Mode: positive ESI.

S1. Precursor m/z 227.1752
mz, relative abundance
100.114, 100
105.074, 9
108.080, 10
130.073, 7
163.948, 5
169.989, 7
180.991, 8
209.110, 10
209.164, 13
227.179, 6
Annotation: The ion is C12H23N2O2+. This scan alone may not settle the call. Eluted at 74 s.

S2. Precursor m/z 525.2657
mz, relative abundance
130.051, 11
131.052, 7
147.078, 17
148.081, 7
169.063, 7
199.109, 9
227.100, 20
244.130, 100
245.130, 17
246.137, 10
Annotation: C23H37N6O8+; most likely C23H36N6O8 as [M+H]+. No structure assigned. Likely class: Polypeptides. Eluted at 160 s.
Structure candidates for C23H36N6O8 [M+H]+, most likely first: CC(C)CC(NC(=O)CNC(=O)C1CCC(=O)N1)C(=O)N1CCCC1C(=O)NC(CCC(N)=O)C(=O)O (in silico) 6% | CCC(C)C(NC(=O)CNC(=O)C1CCC(=O)N1)C(=O)N1CCCC1C(=O)NC(CCC(N)=O)C(=O)O (in silico) 4% | something else 90%
Peaks: 245.130: C14H17N2O2+ | 244.130: C10H18N3O4+ | 199.109: C9H15N2O3+ | 147.078: C5H11N2O3+ | 130.051: C5H8NO3+

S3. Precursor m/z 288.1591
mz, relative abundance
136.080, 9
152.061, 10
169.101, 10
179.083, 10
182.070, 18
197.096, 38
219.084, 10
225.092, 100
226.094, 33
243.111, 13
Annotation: C17H22NO3+; most likely C17H18O3 as [M+NH4]+. No structure assigned. Eluted at 164 s.
Peaks: 225.092: C15H13O2+ (C2H9NO lost) | 197.096: C14H13O+ (C3H9NO2 lost) | 169.101: C13H13+

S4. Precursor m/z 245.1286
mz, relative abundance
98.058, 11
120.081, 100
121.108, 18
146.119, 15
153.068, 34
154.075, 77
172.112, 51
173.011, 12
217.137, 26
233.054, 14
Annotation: Best ion formula, uncertain: C14H17N2O2+. This scan alone may not settle the call. Eluted at 178 s.

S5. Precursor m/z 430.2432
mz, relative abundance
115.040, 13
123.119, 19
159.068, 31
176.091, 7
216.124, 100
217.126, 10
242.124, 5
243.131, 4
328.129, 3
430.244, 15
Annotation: Likely COC(=O)CCC(=O)OCCN1C(C)(C)CC(OC(=O)CCC(=O)OC)CC1(C)C (C21H35NO8, [M+H]+). Eluted at 196 s.
Structure candidates for C21H35NO8 [M+H]+, most likely first: COC(=O)CCC(=O)OCCN1C(C)(C)CC(OC(=O)CCC(=O)OC)CC1(C)C 75% | something else 25%
Peaks: 430.244: C21H36NO8+ precursor | 242.124: C8H20NO7+ | 216.124: C10H18NO4+ | 176.091: C7H14NO4+

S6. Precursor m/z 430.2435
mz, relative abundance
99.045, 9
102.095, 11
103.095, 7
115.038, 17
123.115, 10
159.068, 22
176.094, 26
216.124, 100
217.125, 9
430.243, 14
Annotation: Likely COC(=O)CCC(=O)OCCN1C(C)(C)CC(OC(=O)CCC(=O)OC)CC1(C)C (C21H35NO8, [M+H]+). Eluted at 198 s.
Structure candidates for C21H35NO8 [M+H]+, most likely first: COC(=O)CCC(=O)OCCN1C(C)(C)CC(OC(=O)CCC(=O)OC)CC1(C)C 74% | something else 26%
Peaks: 430.243: C21H36NO8+ precursor | 216.124: C10H18NO4+ | 115.038: C5H7O3+ from *C(=O)CCC(=O)OC | 99.045: C5H7O2+

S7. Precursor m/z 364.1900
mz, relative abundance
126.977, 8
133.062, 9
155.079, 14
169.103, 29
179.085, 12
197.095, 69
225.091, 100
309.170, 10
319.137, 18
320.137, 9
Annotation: Best ion formula, uncertain: C23H26NO3+. Eluted at 216 s.
Peaks: 225.091: C15H13O2+ | 197.095: C14H13O+ | 179.085: C14H11+

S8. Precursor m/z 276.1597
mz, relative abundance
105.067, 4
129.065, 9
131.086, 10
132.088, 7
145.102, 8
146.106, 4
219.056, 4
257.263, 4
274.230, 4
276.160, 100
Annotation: Best ion formula, uncertain: C16H22NO3+. Eluted at 231 s.

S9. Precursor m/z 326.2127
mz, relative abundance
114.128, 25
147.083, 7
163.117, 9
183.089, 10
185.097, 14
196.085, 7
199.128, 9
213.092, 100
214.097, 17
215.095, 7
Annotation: Best ion formula, uncertain: C21H28NO2+. This scan alone may not settle the call. Eluted at 241 s.
Peaks: 213.092: C14H13O2+ | 185.097: C13H13O+ | 114.128: C7H16N+

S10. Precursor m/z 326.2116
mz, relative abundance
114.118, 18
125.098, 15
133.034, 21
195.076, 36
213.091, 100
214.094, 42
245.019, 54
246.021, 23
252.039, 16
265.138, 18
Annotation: Best ion formula, uncertain: C21H28NO2+. This scan alone may not settle the call. Much of the strong signal is not assigned to this ion. Eluted at 242 s.

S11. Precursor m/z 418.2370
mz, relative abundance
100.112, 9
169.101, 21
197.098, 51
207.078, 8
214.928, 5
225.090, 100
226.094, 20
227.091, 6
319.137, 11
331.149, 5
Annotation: Low-mass fragments fit 169.101 C13H13+, 100.112 C6H14N+. No confident formula. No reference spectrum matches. Eluted at 247 s.

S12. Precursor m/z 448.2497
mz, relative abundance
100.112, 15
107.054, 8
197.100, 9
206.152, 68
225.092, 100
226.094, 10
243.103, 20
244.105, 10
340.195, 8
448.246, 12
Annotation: Low-mass fragments fit 100.112 C6H14N+. No confident formula. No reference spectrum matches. Eluted at 249 s.

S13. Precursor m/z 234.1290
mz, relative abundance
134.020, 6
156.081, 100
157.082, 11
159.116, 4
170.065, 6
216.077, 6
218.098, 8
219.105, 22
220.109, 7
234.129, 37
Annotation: Best ion formula, uncertain: C17H16N+. The call may need more than this one scan. Eluted at 249 s.
Peaks: 234.129: C17H16N+ precursor | 156.081: C11H10N+ (C6H6 lost)

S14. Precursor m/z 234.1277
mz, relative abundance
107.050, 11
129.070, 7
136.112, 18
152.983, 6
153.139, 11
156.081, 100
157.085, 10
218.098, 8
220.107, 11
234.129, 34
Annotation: Precursor loses C6H6 to 156.081. Tentative formulas, best first: C17H16N+ (score 0.95, explains 46%). Top candidate: [M+H]+ of C17H15N. If C17H16N+: fragment formulas: 218.098 C16H12N+, 156.081 C11H10N+, 129.070 C10H9+. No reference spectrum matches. Eluted at 251 s.

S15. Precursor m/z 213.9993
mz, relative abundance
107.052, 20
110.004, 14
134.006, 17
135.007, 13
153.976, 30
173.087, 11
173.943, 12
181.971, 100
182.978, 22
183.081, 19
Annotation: Likely inorganic or metal-containing ion. This scan alone may not settle the call. Eluted at 257 s.

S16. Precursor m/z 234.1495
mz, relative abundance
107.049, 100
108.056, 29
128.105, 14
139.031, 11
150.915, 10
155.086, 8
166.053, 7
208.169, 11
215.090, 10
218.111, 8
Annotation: Best ion formula, uncertain: C14H20NO2+. Eluted at 285 s.
Peaks: 155.086: C12H11+ (C2H9NO2 lost) | 107.049: C7H7O+

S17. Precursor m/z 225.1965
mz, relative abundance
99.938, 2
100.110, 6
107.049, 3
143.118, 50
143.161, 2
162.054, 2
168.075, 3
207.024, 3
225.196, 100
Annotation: [M+H]+ of C13H24N2O; best candidate, uncertain: Dicyclohexylurea, O=C(NC1CCCCC1)NC1CCCCC1. This scan alone may not settle the call. Eluted at 285 s.
Structure candidates for C13H24N2O [M+H]+, most likely first: Dicyclohexylurea, O=C(NC1CCCCC1)NC1CCCCC1 60% | something else 40%
Peaks: 225.196: C13H25N2O+ precursor | 143.118: C7H15N2O+ (C6H10 lost) | 107.049: C7H7O+

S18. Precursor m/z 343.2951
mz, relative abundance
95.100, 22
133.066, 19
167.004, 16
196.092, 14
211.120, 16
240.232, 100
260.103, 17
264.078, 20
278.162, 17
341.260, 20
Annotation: Best ion formula, uncertain: C19H39N2O3+. Much of the strong signal is not assigned to this ion. Eluted at 292 s.

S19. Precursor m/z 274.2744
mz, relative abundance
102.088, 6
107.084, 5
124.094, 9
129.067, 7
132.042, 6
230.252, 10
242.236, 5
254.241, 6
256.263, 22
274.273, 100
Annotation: Best ion formula, uncertain: C16H36NO2+. Eluted at 298 s.

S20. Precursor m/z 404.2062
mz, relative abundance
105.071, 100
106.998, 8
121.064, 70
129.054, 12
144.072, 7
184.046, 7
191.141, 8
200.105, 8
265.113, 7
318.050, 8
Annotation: Best ion formula, uncertain: C22H30NO6+. Eluted at 300 s.
Peaks: 129.054: C6H9O3+ | 121.064: C8H9O+ | 106.998: C2H3O5+ | 105.071: C8H9+

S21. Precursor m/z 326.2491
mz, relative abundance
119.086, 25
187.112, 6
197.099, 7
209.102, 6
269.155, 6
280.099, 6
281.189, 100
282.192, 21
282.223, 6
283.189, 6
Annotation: Best ion formula, uncertain: C22H32NO+. Eluted at 302 s.
Peaks: 282.223: C20H28N+ (C2H4O lost) | 281.189: C20H25O+ (C2H7N lost) | 187.112: C13H15O+ | 119.086: C9H11+

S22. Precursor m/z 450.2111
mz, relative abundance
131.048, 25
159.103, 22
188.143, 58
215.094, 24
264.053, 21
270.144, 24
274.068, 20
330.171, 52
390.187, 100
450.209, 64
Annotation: No confident formula. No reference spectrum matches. Eluted at 304 s.

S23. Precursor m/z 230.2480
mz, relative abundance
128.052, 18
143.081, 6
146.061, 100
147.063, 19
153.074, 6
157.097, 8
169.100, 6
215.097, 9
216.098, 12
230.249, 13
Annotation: Best ion formula, uncertain: C14H32NO+. Much of the strong signal is not assigned to this ion. Eluted at 317 s.

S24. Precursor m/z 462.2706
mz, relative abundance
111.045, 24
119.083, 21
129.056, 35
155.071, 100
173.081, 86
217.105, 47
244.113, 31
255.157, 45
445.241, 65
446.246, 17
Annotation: Best ion formula, uncertain: C22H40NO9+. Eluted at 326 s.
Peaks: 445.241: C22H37O9+ (NH3 lost) | 255.157: C14H23O4+ | 244.113: C18H14N+ | 173.081: C8H13O4+ | 155.071: C8H11O3+ | 111.045: C6H7O2+

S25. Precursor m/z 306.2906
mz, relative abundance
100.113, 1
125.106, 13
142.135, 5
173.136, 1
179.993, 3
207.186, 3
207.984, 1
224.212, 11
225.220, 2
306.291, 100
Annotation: [M+H]+ of C19H35N3; best candidate, uncertain: 1,2,3-tricyclohexylguanidine, C1CCC(N=C(NC2CCCCC2)NC2CCCCC2)CC1. Eluted at 328 s.
Structure candidates for C19H35N3 [M+H]+, most likely first: 1,2,3-tricyclohexylguanidine, C1CCC(N=C(NC2CCCCC2)NC2CCCCC2)CC1 69% | something else 31%
Peaks: 306.291: C19H36N3+ precursor | 224.212: C13H26N3+ (C6H10 lost) | 207.186: C13H23N2+ (C6H13N lost) | 125.106: C7H13N2+ | 100.113: C6H14N+

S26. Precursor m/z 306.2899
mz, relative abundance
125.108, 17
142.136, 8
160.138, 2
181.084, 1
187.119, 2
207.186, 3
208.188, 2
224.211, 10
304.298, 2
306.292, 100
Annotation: [M+H]+ of C19H35N3; best candidate, uncertain: 1,2,3-tricyclohexylguanidine, C1CCC(N=C(NC2CCCCC2)NC2CCCCC2)CC1. Eluted at 329 s.
Structure candidates for C19H35N3 [M+H]+, most likely first: 1,2,3-tricyclohexylguanidine, C1CCC(N=C(NC2CCCCC2)NC2CCCCC2)CC1 51% | 1,1,2-tricyclohexylguanidine, NC(=NC1CCCCC1)N(C1CCCCC1)C1CCCCC1 8% | something else 41%
Peaks: 306.292: C19H36N3+ precursor | 224.211: C13H26N3+ (C6H10 lost) | 207.186: C13H23N2+ (C6H13N lost) | 125.108: C7H13N2+

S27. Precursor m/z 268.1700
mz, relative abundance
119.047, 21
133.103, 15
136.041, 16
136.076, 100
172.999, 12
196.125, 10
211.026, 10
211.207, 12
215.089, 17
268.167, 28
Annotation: C18H22NO+; most likely C18H21NO as [M+H]+. No structure assigned. Eluted at 332 s.
Peaks: 268.167: C18H22NO+ precursor | 136.076: C8H10NO+

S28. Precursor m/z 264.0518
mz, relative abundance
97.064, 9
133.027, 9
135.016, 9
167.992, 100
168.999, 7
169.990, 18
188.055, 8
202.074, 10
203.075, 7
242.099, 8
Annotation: Best ion formula, uncertain: C13H14NOS2+. Eluted at 334 s.
Structure candidates for C13H13NOS2 [M+H]+, most likely first: 2-(1,3-benzothiazol-2-ylsulfanyl)cyclohexan-1-one, O=C1CCCCC1Sc1nc2ccccc2s1 38% | something else 62%
Peaks: 167.992: C7H6NS2+ (C6H8O lost) | 97.064: C6H9O+

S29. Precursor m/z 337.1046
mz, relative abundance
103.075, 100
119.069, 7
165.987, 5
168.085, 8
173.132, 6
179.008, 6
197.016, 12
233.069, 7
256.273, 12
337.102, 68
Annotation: Likely Diethylene glycol dibenzoate, O=C(OCCOCCOC(=O)c1ccccc1)c1ccccc1 (C18H18O5, [M+Na]+). This scan alone may not settle the call. Eluted at 336 s.
Structure candidates for C18H18O5 [M+Na]+, most likely first: Diethylene glycol dibenzoate, O=C(OCCOCCOC(=O)c1ccccc1)c1ccccc1 82% | something else 18%
Peaks: 337.102: C18H18NaO5+ precursor | 119.069: C5H11O3+ | 103.075: C5H11O2+

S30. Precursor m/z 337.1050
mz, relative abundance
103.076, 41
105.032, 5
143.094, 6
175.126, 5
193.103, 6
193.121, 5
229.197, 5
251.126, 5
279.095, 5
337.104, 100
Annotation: The ion is C18H18NaO5+. This scan alone may not settle the call. Eluted at 338 s.

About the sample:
Organism or sample type: Trachymyrmex septentrionalis fungus garden
Instrument: maXis
Latitude and longitude as deposited: 34.58 N, 78.45 W
Method: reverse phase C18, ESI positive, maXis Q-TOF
Material: fungus garden
Extract: dichloromethane-methanol 2:1
Data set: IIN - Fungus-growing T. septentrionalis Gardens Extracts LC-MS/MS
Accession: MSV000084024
